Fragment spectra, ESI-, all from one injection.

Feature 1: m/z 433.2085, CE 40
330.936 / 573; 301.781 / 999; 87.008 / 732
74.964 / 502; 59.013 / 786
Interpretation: Ion formula probably C20H33O10-. Much of the strong signal is not assigned to this ion. The spectrum may be mixed. It comes off at 0.5 min.

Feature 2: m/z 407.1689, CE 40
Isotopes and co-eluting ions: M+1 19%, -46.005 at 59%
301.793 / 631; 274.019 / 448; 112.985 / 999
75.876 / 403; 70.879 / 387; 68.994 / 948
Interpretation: Ion formula C19H26F3O6-; adduct and structure open. Another ion of the same compound would help confirm this. It comes off at 0.5 min.

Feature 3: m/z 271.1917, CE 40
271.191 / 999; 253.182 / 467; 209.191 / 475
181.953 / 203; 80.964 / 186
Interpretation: Likely formula C15H28O4 ([M-H]-, ion C15H27O4-). It comes off at 0.5 min.

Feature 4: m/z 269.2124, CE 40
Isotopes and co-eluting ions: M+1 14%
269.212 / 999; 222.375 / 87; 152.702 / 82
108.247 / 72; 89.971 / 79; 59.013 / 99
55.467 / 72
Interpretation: Ion formula probably C16H29O3-. A better scan would help confirm this. It comes off at 0.7 min.

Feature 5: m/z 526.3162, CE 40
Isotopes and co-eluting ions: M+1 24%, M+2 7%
452.279 / 291; 301.793 / 250; 250.822 / 188
227.201 / 999 [C14H27O2-]; 154.060 / 176; 86.039 / 179
67.055 / 172 [C5H7-]
Interpretation: Tentatively the lipid LPC 14:0 (C22H46NO7P, [M+CH3COO]-). It comes off at 1.0 min.

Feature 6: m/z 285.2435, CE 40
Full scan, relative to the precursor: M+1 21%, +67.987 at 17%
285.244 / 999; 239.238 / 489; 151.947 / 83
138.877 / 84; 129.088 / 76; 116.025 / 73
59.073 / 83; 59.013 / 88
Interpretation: Mass differences fit CH2O2 to 239.238. Tentative formulas, best first: C17H33O3- 0.51. If C17H33O3-: fragment formulas: 239.238 C16H31O-, 59.013 C2H3O2-. It comes off at 1.3 min.

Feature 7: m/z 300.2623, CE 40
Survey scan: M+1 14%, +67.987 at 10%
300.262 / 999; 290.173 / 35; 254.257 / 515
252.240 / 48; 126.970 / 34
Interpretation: Ion formula C18H35O3-; adduct and structure open. What was isolated is the M+1 isotope of that ion. It comes off at 1.6 min.

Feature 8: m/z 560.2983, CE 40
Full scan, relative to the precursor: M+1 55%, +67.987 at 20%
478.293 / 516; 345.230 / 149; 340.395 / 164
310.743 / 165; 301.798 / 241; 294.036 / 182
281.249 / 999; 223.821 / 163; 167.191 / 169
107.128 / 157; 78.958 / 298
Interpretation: Tentative formulas, best first: C29H42N3O8- 0.18. It comes off at 1.8 min.

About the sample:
Organism: Homo sapiens
MS platform: Thermo Q Exactive HF hybrid Orbitrap
Sample metadata: treatment: mock infection (DMEM only); material: A549 cells; strain: A549; time: 4 days
Dataset: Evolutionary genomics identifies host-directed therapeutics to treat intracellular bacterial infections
